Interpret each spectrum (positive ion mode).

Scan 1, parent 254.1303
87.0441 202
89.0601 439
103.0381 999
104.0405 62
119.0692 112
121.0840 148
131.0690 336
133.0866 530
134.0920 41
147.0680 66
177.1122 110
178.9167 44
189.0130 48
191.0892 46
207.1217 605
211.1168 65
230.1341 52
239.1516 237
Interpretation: No confident formula. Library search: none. RT 109 s.

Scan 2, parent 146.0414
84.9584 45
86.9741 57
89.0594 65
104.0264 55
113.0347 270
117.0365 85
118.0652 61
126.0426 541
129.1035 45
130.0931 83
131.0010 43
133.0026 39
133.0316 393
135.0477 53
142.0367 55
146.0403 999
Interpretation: No confident formula. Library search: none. RT 111 s.

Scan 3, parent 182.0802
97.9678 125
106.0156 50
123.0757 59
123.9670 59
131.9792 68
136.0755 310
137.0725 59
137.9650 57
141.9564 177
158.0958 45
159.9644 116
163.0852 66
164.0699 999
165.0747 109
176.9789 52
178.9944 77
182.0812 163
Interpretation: Likely formula C9H11NO3 ([M+H]+, ion C9H12NO3+). This scan alone may not settle the call. RT 120 s.
Peak assignments: 136.0755: C8H10NO+ (CH2O2 lost); 164.0699: C9H10NO2+ (H2O lost); 182.0812: precursor

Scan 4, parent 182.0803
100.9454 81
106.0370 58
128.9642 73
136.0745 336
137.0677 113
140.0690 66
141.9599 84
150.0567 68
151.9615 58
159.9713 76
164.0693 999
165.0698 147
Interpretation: Likely formula C9H11NO3 ([M+H]+, ion C9H12NO3+). This scan alone may not settle the call. RT 121 s.
Peak assignments: 136.0745: C8H10NO+ (CH2O2 lost); 164.0693: C9H10NO2+ (H2O lost)

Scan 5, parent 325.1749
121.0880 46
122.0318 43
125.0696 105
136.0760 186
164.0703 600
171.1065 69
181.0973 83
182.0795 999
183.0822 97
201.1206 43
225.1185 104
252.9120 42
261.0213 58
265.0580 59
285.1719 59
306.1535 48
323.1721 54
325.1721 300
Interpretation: Ion formula probably C16H25N2O5+. This scan alone may not settle the call. RT 122 s.

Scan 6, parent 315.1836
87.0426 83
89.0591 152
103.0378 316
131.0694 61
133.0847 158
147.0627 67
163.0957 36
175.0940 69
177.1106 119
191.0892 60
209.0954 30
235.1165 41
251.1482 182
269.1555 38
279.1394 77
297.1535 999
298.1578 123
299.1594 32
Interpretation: Probably not a sample metabolite as such: magnesium adduct ion, MgC15H31O3S+. RT 130 s.

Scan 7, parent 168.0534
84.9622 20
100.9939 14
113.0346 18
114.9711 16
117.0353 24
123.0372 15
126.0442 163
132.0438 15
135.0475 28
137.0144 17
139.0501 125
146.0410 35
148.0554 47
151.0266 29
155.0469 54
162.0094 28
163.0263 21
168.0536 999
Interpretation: Precursor loses NH3 to 151.0266. No confident formula. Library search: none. RT 131 s.

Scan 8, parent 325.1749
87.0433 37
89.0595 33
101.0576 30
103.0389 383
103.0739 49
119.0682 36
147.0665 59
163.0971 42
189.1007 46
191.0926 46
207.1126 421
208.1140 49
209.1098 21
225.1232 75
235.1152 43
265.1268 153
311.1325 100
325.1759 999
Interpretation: Ion formula probably C16H25N2O5+. This scan alone may not settle the call. RT 134 s.
Peak assignments: 87.0433: C4H7O2+; 89.0595: C4H9O2+; 103.0389: C4H7O3+; 147.0665: C9H9NO+•; 163.0971: C7H15O4+ (C9H10N2O lost); 189.1007: C11H13N2O+ (C5H12O4 lost); 191.0926: C11H13NO2+•; 207.1126: C11H15N2O2+ (C5H10O3 lost); 225.1232: C11H17N2O3+ (C5H8O2 lost); 325.1759: precursor

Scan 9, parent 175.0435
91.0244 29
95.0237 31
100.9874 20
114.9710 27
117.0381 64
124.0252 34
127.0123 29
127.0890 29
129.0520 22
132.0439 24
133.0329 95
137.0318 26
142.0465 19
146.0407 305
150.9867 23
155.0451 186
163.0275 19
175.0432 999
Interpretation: Precursor loses C2H2O to 133.0329. No confident formula. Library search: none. RT 134 s.

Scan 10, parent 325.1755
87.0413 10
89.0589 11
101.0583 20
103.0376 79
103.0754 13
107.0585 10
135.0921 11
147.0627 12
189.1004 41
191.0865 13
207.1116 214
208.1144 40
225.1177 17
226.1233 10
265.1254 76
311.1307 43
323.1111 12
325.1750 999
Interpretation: Ion formula probably C16H25N2O5+. This scan alone may not settle the call. RT 135 s.

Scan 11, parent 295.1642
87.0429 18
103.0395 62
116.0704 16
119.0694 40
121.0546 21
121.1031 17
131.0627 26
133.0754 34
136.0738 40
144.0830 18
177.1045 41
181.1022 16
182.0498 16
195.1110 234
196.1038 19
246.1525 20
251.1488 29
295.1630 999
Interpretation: Ion formula probably C15H23N2O4+. This scan alone may not settle the call. RT 135 s.

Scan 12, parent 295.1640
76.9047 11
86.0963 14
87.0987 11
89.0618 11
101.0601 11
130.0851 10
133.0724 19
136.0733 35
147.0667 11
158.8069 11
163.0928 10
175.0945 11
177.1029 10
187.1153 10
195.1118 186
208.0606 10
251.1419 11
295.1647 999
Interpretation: Likely formula C15H22N2O4 ([M+H]+, ion C15H23N2O4+). This scan alone may not settle the call. RT 136 s.
Peak assignments: 86.0963: C5H12N+; 101.0601: C5H9O2+ (C10H14N2O2 lost); 130.0851: C6H12NO2+ (C9H11NO2 lost); 195.1118: C10H15N2O2+ (C5H8O2 lost); 208.0606: C10H10NO4+ (C5H13N lost); 295.1647: precursor

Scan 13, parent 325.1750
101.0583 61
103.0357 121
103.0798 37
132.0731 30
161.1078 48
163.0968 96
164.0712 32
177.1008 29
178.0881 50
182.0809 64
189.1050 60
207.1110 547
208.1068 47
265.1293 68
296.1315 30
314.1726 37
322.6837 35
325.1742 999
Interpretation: Ion formula probably C16H25N2O5+. This scan alone may not settle the call. RT 136 s.
Peak assignments: 161.1078: C10H13N2+ (C6H12O5 lost); 163.0968: C7H15O4+ (C9H10N2O lost); 164.0712: C9H10NO2+ (C7H15NO3 lost); 182.0809: C9H12NO3+ (C7H13NO2 lost); 207.1110: C11H15N2O2+ (C5H10O3 lost); 265.1293: C14H19NO4+•; 325.1742: precursor

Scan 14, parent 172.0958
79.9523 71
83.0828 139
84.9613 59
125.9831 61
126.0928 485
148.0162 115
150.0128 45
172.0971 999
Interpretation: Ion formula C8H14NO3+; adduct and structure open. This scan alone may not settle the call. RT 137 s.

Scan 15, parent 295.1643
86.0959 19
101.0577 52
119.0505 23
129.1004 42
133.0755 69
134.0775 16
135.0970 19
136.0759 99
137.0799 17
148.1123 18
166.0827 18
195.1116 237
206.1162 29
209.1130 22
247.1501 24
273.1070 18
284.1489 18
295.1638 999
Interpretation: [M+H]+ of C15H22N2O4; probably H-Tyr-Ile-OH, CCC(C)C(NC(=O)C(N)Cc1ccc(O)cc1)C(=O)O or a near isomer. RT 138 s.
Chance of each structure for C15H22N2O4 [M+H]+: H-Tyr-Ile-OH, CCC(C)C(NC(=O)C(N)Cc1ccc(O)cc1)C(=O)O, p=43%; not listed, p=57%
Peak assignments: 86.0959: C5H12N+; 133.0755: C8H9N2+ (C7H14O4 lost); 136.0759: C8H10NO+ (C7H13NO3 lost); 148.1123: C10H14N+ (C5H9NO4 lost); 195.1116: C10H15N2O2+ (C5H8O2 lost); 206.1162: C12H16NO2+ (C3H7NO2 lost); 295.1638: precursor

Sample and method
Organism: Homo sapiens
MS platform: maXis
Study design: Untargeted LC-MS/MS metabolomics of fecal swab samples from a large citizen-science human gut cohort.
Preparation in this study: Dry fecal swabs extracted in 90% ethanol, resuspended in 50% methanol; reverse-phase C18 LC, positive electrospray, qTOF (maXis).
Clinical group: unhealthy (not otherwise specified)
Material: feces
Extract: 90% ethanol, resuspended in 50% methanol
Project: AmericanGut3K dataset
